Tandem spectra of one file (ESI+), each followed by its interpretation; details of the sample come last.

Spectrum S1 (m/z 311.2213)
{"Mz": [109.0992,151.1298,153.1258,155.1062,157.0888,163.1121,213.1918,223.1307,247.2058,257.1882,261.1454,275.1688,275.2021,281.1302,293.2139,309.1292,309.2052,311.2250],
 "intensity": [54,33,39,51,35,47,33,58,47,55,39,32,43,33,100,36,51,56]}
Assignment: Neutral losses: 3 H2O to 257.1882, CH2O2 + H2O to 247.2058. Fragments with one fitting formula: 163.1121 C11H15O+. RT 5.3 min.

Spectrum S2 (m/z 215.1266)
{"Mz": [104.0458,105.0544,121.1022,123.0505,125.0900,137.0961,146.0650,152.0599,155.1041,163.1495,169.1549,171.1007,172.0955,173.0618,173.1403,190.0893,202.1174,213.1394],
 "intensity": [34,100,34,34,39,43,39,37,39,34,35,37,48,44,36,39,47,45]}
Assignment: Tentative composition C11H19O4+. A better scan would help confirm this. Some main peaks are unassigned, so the spectrum may be mixed. RT 5.1 min.

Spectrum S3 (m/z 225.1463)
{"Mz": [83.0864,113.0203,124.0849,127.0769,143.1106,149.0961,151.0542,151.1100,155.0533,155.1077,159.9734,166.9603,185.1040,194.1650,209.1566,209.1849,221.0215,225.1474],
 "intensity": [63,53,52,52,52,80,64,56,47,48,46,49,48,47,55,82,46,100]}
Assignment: Fragments with one fitting formula: 155.1077 C9H15O2+, 83.0864 C6H11+. RT 5.4 min.

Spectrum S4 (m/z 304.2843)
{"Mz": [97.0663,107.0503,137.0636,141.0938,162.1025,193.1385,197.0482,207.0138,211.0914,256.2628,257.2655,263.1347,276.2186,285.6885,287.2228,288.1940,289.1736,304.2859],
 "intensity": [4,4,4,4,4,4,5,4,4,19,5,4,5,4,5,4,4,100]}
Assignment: Tentative composition C17H38NO3+. A better scan would help confirm this. RT 5.3 min.

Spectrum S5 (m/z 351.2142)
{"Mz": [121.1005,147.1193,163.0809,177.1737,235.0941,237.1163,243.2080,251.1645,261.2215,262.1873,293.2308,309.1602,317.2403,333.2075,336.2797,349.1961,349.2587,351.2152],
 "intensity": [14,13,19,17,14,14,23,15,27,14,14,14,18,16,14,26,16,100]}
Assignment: Tentative composition C18H32NaO5+. This ion alone may not settle the call. RT 5.3 min.

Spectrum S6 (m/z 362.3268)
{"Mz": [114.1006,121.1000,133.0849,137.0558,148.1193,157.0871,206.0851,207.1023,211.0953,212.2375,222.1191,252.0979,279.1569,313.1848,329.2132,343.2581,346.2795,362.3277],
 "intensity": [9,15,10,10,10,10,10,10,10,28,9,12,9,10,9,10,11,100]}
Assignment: Tentative composition C20H44NO4+. RT 5.1 min.

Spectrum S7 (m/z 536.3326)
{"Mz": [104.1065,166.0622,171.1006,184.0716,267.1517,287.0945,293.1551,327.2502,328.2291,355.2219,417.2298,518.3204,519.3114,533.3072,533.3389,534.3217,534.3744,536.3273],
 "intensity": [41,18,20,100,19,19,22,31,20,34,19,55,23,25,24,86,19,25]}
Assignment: Neutral losses: H2O to 518.3204. Fragments with one fitting formula: 104.1065 C5H14NO+. Possible markers: 104.1065 (choline). RT 5.1 min.

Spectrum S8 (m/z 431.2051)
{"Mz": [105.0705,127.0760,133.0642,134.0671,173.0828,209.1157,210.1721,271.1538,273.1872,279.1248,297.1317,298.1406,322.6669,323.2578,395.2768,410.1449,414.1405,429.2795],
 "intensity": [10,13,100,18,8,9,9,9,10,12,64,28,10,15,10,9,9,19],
 "ion": ["C8H9+","C7H11O2+","C9H9O+","","","","","C14H23O5+ (C10H8O2 lost)","","","C15H21O6+ (C9H10O lost)","C15H22O6+•","","","","","",""]}
Assignment: Tentative composition C24H31O7+. A better scan would help confirm this. RT 5.3 min.

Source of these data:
Listed for the study as a whole: Homo sapiens, environmental samples
Instrument: maXis
Preparation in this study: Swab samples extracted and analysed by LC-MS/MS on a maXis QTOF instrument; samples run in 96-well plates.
Material: house floor surface
Title: Amazon skin and environmental samples
Tags: Amazon, skin, environment
